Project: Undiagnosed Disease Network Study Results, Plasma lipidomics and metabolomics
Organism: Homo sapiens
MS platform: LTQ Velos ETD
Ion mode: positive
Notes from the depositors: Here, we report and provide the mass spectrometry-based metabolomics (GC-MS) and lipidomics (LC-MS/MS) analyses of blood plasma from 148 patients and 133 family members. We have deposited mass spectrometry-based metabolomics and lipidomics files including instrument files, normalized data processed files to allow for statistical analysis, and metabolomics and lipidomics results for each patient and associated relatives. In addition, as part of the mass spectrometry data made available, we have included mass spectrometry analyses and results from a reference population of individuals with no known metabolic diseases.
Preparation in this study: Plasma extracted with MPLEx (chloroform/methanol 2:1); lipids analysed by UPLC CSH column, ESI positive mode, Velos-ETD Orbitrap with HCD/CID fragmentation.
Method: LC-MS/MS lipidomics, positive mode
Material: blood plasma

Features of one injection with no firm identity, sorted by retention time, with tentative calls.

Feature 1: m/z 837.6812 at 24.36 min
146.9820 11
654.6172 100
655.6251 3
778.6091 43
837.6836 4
Probably SM 42:1;O2, C47H95N2O6P, as [M+Na]+.
Peaks: m/z 146.9820 C2H5NaO4P+; m/z 778.6091 C44H86NNaO6P+ (C3H9N lost); m/z 837.6836 C47H95N2NaO6P+ precursor

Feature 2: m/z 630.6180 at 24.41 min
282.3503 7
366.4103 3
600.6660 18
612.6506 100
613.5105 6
Ion formula C42H80NO2+; adduct and structure open. This scan alone may not settle the call. Much of the strong signal is not assigned to this ion.

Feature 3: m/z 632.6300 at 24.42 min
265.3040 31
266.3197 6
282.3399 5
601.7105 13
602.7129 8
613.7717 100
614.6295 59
Reads as inorganic or metal-containing ion. This scan alone may not settle the call.

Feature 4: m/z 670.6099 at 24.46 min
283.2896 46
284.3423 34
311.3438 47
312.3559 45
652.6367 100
Ion formula probably C42H81NNaO3+. This ion alone may not settle the call.

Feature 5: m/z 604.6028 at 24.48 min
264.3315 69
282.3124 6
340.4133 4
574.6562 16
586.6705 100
Ion formula probably C40H78NO2+. This scan alone may not settle the call. Much of the strong signal is not assigned to this ion.

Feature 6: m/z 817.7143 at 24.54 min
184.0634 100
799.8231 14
Ion formula probably C47H98N2O6P+. This scan alone may not settle the call.

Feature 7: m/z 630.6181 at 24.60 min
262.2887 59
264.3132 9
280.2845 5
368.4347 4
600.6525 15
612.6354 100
Ion formula C42H80NO2+; adduct and structure open. This scan alone may not settle the call. Much of the strong signal is not assigned to this ion.

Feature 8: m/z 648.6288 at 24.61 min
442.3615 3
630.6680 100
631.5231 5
Ion formula C42H82NO3+; adduct and structure open. This scan alone may not settle the call. Much of the strong signal is not assigned to this ion.

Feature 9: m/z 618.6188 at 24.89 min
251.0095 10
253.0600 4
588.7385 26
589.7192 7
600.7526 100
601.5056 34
Ion formula C41H80NO2+; adduct and structure open. This scan alone may not settle the call. Much of the strong signal is not assigned to this ion.

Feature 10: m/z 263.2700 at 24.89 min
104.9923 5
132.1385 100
Ion formula probably C14H35N2O2+.
Peaks: m/z 132.1385 C7H18NO+

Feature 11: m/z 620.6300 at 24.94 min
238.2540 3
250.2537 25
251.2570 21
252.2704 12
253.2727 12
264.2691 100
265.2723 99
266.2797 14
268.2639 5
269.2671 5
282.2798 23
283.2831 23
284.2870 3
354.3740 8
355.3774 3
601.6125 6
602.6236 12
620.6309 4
Reads as inorganic or metal-containing ion. This scan alone may not settle the call.

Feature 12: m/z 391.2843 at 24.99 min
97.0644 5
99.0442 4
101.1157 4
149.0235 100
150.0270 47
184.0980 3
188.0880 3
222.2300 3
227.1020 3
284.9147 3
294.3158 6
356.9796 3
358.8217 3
[M+H]+ of C24H38O4; a weak lead is Dioctyl Phthalate, CCCCCCCCOC(=O)c1ccccc1C(=O)OCCCCCCCC or something close to it.
Peaks: m/z 97.0644 C6H9O+; m/z 99.0442 C5H7O2+; m/z 149.0235 C8H5O3+
Chance of each structure for C24H38O4 [M+H]+: Dioctyl Phthalate, CCCCCCCCOC(=O)c1ccccc1C(=O)OCCCCCCCC 0.07; Di-n-2-propylpentylphthalate, CCCC(CCC)COC(=O)c1ccccc1C(=O)OCC(CCC)CCC 0.07; Diisooctyl phthalate, CC(C)CCCCCOC(=O)c1ccccc1C(=O)OCCCCCC(C)C 0.06; other 0.80

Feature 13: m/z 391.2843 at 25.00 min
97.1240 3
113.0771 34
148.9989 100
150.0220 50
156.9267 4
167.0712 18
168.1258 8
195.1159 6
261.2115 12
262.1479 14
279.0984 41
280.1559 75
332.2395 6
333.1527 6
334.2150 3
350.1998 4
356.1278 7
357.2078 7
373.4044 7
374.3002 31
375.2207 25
Ion formula probably C24H39O4+. Much of the strong signal is not assigned to this ion.

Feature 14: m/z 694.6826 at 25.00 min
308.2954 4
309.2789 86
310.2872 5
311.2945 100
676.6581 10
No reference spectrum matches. Candidate ion formulas, none certain: C43H88N3O3+ (71% of fragment height).

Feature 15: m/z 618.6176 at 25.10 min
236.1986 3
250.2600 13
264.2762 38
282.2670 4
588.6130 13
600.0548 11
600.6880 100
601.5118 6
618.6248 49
Ion formula C41H80NO2+; adduct and structure open. This scan alone may not settle the call. Much of the strong signal is not assigned to this ion.

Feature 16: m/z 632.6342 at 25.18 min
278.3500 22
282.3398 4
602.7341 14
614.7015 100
Ion formula probably C42H82NO2+. This scan alone may not settle the call. Much of the strong signal is not assigned to this ion.
